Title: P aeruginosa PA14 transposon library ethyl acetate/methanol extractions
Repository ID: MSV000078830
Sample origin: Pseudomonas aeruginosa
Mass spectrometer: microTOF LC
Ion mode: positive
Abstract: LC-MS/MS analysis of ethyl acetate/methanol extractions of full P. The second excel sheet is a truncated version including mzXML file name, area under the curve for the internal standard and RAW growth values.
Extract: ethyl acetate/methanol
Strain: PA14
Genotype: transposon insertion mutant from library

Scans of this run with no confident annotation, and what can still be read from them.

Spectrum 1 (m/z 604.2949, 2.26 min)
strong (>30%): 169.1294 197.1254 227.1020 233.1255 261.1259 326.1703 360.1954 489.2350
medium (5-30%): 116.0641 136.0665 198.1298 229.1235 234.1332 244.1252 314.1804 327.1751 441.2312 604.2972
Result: C29H42N5O9+; most likely C29H41N5O9 as [M+H]+. No structure assigned. A better scan would help confirm this. (p = 0.86).
Peak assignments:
  m/z 604.2972 C29H42N5O9+ (precursor)
  m/z 489.2350 C24H33N4O7+
  m/z 244.1252 C5H18N5O6+
  m/z 233.1255 C8H17N4O4+
  m/z 229.1235 C15H17O2+
  m/z 227.1020 C10H15N2O4+
  m/z 197.1254 C5H17N4O4+
Candidates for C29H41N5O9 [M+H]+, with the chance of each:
  beta-casochemotide-1, CC(C)C(NC(=O)C1CCCN1C(=O)C(N)Cc1ccc(O)cc1)C(=O)NC(CCC(=O)O)C(=O)N1CCCC1C(=O)O, p=0.43
  something else, p=0.57

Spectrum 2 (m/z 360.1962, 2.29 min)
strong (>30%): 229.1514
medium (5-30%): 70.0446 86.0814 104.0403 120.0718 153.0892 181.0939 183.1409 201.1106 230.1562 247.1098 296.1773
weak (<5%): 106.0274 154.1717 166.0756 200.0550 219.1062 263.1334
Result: Best ion formula, uncertain: C16H30N3O4S+. A better scan would help confirm this. (p = 0.71).
Peak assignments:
  m/z 296.1773 C15H26N3OS+
  m/z 247.1098 C10H19N2O3S+
  m/z 219.1062 C10H19O3S+
Candidates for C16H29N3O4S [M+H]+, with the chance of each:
  Met-Pro-Ile, CCC(C)C(NC(=O)C1CCCN1C(=O)C(N)CCSC)C(=O)O, p=0.24
  Met-Pro-Leu, CSCCC(N)C(=O)N1CCCC1C(=O)NC(CC(C)C)C(=O)O, p=0.06
  CSCCC(N)C(=O)N1CCC(C(=O)NC(C(=O)O)C(C)C)CC1, p=0.04
  something else, p=0.66

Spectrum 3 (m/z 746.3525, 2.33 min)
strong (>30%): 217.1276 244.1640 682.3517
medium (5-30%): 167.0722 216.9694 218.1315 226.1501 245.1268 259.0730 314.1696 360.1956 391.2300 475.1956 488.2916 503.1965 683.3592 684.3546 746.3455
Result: C35H52N7O9S+; most likely C35H51N7O9S as [M+H]+. No structure assigned. A better scan would help confirm this. (p = 0.75).
Peak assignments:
  m/z 746.3455 C35H52N7O9S+ (precursor)
  m/z 244.1640 C11H22N3O3+
  m/z 226.1501 C6H20N5O4+
Candidates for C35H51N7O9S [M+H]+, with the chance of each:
  CS(=O)CCC(NC(=O)C1CCC(=O)N1)C(=O)N1CCCC1C(=O)NC(Cc1ccccc1)C(=O)N1CCCC1C(=O)NC(CCCCN)C(=O)O (in silico), p=0.14
  something else, p=0.86
